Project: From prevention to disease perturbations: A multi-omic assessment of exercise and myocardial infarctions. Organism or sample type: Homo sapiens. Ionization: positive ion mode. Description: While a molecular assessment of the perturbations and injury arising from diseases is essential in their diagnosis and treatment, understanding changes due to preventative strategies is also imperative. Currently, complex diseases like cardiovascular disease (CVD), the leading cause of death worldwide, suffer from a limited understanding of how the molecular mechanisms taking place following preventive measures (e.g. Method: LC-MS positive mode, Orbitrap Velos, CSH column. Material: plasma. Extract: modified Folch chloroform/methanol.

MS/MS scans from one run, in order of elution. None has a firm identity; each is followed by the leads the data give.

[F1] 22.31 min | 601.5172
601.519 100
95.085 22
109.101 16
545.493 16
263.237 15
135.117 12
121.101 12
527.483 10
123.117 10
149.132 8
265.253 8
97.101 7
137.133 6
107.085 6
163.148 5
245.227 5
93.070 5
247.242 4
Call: Ion formula probably C39H69O4+. Estimated probability 0.85.
Peak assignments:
  m/z 601.519 C39H69O4+ (precursor)
  m/z 545.493 C36H65O3+
  m/z 527.483 C36H63O2+
  m/z 265.253 C18H33O+
  m/z 263.237 C18H31O+
  m/z 247.242 C18H31+
  m/z 245.227 C18H29+
  m/z 163.148 C12H19+
  m/z 149.132 C11H17+
  m/z 137.133 C10H17+
  m/z 135.117 C10H15+
  m/z 123.117 C9H15+
  m/z 121.101 C9H13+
  m/z 109.101 C8H13+
  m/z 107.085 C8H11+
  m/z 97.101 C7H13+
  m/z 95.085 C7H11+
  m/z 93.070 C7H9+

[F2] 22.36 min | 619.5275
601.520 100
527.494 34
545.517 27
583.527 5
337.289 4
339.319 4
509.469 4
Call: Ion formula probably C39H71O5+. Estimated probability 0.64.
Peak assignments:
  m/z 601.520 C39H69O4+
  m/z 337.289 C25H37+

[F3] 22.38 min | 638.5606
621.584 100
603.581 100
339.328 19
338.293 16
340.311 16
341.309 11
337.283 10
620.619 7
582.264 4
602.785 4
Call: Ion formula probably C39H74NO5+. The selected precursor is its M+2 isotope peak.

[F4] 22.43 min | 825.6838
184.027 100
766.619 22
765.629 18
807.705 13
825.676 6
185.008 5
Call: Ion formula probably C48H94N2O6P+. A better scan would help confirm this.

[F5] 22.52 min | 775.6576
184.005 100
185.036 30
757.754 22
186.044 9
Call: Ion formula probably C44H90N2O6P+. The selected precursor is its M+2 isotope peak.

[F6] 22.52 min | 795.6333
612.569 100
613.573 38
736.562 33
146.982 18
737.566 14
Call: Likely formula C44H89N2O6P ([M+Na]+, ion C44H89N2NaO6P+). Estimated probability 0.78.
Peak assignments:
  m/z 736.562 C41H80NNaO6P+
  m/z 146.982 C2H5NaO4P+

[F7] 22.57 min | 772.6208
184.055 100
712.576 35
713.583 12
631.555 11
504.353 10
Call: Ion formula probably C44H87NO7P+. Much of the strong signal is not assigned to this ion.

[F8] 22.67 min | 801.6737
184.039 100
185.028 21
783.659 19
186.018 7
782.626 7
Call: Probably SM 41:2;O2, C46H91N2O6P, as [M+H]+. The selected precursor is its M+2 isotope peak. Estimated probability 0.79.

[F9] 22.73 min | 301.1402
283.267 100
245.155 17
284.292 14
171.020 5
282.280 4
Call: Ion formula probably C16H22NaO4+. A better scan would help confirm this.

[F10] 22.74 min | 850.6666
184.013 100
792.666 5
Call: Composition C50H93NO7P+; not identified further. A better scan would help confirm this. Estimated probability 0.94.

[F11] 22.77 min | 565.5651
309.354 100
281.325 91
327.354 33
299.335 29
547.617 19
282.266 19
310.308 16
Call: Composition C36H73N2O2+; not identified further. A better scan would help confirm this. Much of the strong signal is not assigned to this ion.

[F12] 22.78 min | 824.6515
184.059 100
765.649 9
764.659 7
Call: Ion formula probably C48H91NO7P+. A better scan would help confirm this.

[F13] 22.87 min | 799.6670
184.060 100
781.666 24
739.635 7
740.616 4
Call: Ion formula probably C46H92N2O6P+. A better scan would help confirm this.

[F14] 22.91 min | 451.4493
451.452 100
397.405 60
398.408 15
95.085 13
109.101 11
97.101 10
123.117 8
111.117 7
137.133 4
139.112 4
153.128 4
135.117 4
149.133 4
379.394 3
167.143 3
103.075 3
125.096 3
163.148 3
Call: Formula candidates: C30H59O2+ (92% of fragment height). Assuming C30H59O2+: assigned ions: 397.405 C26H53O2+, 379.394 C26H51O+, 167.143 C11H19O+, 163.148 C12H19+, 153.128 C10H17O+, 149.133 C11H17+, 139.112 C9H15O+, 137.133 C10H17+, 135.117 C10H15+, 125.096 C8H13O+, 123.117 C9H15+, 111.117 C8H15+, 109.101 C8H13+, 103.075 C5H11O2+, 97.101 C7H13+, 95.085 C7H11+. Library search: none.

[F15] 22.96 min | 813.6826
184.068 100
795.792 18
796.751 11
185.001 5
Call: Composition C47H94N2O6P+; not identified further.

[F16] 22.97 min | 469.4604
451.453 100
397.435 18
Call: Composition C30H61O3+; not identified further. A better scan would help confirm this.

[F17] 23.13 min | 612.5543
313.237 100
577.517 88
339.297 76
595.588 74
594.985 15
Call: Ion formula probably C37H74NO5+.
Peak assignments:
  m/z 577.517 C37H69O4+
  m/z 313.237 C18H33O4+

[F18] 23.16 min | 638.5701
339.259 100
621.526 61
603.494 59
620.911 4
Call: Ion formula probably C39H76NO5+. A better scan would help confirm this. Much of the strong signal is not assigned to this ion.

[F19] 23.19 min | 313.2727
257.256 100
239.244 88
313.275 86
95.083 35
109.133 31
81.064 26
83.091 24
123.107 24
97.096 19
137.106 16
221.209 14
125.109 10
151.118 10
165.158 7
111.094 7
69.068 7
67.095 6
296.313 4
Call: Composition C19H37O3+; not identified further. A better scan would help confirm this. Much of the strong signal is not assigned to this ion.

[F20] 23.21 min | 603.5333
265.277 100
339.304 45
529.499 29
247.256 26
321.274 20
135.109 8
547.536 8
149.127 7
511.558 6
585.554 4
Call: Ion formula probably C39H71O4+. Much of the strong signal is not assigned to this ion.

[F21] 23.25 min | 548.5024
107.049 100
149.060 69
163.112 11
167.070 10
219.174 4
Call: [M+NH4]+ of C35H62O3; probably Irganox 1076, CCCCCCCCCCCCCCCCCCOC(=O)CCc1cc(C(C)(C)C)c(O)c(C(C)(C)C)c1 or a near isomer. Likely class: Fatty Acyls. Estimated probability 0.81.
Peak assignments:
  m/z 219.174 C15H23O+
  m/z 167.070 C9H11O3+
  m/z 163.112 C11H15O+
  m/z 149.060 C9H9O2+
  m/z 107.049 C7H7O+
Candidates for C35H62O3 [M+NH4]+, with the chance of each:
  0.81 Irganox 1076, CCCCCCCCCCCCCCCCCCOC(=O)CCc1cc(C(C)(C)C)c(O)c(C(C)(C)C)c1
  0.19 not listed

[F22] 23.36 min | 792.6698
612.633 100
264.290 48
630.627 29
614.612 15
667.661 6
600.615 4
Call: Composition C48H90NO7+; not identified further. A better scan would help confirm this.

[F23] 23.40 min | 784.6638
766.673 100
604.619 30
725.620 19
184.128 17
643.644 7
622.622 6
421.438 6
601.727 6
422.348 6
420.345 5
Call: Ion formula probably C46H90NO8+. Much of the strong signal is not assigned to this ion.

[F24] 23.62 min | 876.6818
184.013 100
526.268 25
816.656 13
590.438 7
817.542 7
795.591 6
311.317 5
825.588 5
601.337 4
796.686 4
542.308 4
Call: Ion formula probably C52H95NO7P+. A better scan would help confirm this. Estimated probability 0.86.

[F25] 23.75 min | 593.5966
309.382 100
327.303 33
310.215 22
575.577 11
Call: Ion formula probably C38H77N2O2+. Much of the strong signal is not assigned to this ion.
